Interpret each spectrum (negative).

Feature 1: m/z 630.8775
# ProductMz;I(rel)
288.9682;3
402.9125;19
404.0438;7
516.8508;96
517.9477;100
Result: Likely inorganic or metal-containing ion. Retention 580 s. Energy setting: 35.

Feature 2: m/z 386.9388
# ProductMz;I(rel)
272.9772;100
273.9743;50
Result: Likely inorganic or metal-containing ion. A better scan would help confirm this. Retention 561 s. Energy setting: 35.

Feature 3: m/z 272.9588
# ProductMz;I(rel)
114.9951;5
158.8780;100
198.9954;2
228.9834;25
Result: Likely inorganic or metal-containing ion. Retention 589 s. Energy setting: 35.

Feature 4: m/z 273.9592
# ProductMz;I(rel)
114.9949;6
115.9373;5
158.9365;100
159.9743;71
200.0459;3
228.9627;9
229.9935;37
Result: Likely inorganic or metal-containing ion. Retention 568 s. Energy setting: 35.

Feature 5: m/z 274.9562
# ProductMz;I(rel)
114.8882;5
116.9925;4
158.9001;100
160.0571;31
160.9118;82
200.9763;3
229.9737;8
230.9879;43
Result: Likely inorganic or metal-containing ion. Retention 563 s. Energy setting: 35.

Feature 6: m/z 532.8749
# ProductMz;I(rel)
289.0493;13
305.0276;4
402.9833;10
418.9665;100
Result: Likely inorganic or metal-containing ion. Retention 599 s. Energy setting: 35.

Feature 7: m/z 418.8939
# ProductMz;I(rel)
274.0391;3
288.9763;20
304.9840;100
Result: Likely inorganic or metal-containing ion. Retention 577 s. Energy setting: 35.

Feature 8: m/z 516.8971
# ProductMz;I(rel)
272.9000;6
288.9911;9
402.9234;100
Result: Likely inorganic or metal-containing ion. A better scan would help confirm this. Retention 592 s. Energy setting: 35.

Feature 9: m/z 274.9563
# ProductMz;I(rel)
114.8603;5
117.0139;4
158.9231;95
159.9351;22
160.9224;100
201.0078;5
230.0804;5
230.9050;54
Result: Likely inorganic or metal-containing ion. Retention 597 s. Energy setting: 35.

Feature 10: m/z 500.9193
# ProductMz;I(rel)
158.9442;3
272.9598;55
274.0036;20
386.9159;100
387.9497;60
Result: Likely inorganic or metal-containing ion. Retention 598 s. Energy setting: 35.

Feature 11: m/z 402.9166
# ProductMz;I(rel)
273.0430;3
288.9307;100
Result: Likely inorganic or metal-containing ion. A better scan would help confirm this. Retention 591 s. Energy setting: 35.

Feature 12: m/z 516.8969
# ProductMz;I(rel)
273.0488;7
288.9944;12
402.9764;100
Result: Likely inorganic or metal-containing ion. A better scan would help confirm this. Retention 590 s. Energy setting: 35.

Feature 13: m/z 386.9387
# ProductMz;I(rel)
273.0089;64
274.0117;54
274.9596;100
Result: Likely inorganic or metal-containing ion. A better scan would help confirm this. Retention 562 s. Energy setting: 35.

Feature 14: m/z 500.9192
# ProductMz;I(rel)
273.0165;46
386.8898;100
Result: Likely inorganic or metal-containing ion. A better scan would help confirm this. Retention 594 s. Energy setting: 35.

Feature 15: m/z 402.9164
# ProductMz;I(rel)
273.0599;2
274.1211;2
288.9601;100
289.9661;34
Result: Likely inorganic or metal-containing ion. Retention 569 s. Energy setting: 35.

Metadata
Listed for the study as a whole: Petroselinum crispum, blank sample
Mass spectrometer: LTQ-FT (Thermo Fisher Scientific)
Sample: organism: Petroselinum crispum; treatment: cultivation shelf grown; cultivar: Paramount; tissue: shoot
Data set: LC-MS analysis of parsley
